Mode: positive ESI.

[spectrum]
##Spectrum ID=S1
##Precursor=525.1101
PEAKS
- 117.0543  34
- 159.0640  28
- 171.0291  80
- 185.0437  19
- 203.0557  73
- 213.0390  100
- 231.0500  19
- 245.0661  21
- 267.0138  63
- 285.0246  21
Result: Best ion formula, uncertain: C19H25O17+. This ion alone may not settle the call. Estimated probability 0.74. Eluted at 2.8 min.
Peak formulas, by exact mass: 117.0543: C5H9O3+; 171.0291: C7H7O5+; 185.0437: C8H9O5+; 203.0557: C8H11O6+; 213.0390: C9H9O6+; 231.0500: C9H11O7+; 245.0661: C10H13O7+; 267.0138: C11H7O8+; 285.0246: C11H9O9+

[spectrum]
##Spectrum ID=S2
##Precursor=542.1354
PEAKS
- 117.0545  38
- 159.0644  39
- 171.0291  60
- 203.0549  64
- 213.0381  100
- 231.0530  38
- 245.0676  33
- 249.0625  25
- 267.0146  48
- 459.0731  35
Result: Small ions: 171.0291 C7H7O5+, 117.0545 C5H9O3+. No formula scored well. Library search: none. Eluted at 2.8 min.

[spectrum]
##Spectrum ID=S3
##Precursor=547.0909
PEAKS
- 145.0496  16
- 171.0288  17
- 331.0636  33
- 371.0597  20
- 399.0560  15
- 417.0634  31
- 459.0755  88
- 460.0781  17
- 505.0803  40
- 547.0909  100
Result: Losses from the precursor: C2H2O to 505.0803, C6H8O6 to 371.0597. No formula scored well. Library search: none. Eluted at 2.8 min.

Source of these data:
Source given for the study: food metagenome
Acquired on: maXis
Study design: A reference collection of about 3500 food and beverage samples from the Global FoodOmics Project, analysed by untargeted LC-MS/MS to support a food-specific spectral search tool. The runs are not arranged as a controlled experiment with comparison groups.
Extract: ethanol
Method: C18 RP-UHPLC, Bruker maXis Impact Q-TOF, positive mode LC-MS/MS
Material: food and beverage
Dataset: Global Foodomics dataset 3500
Repository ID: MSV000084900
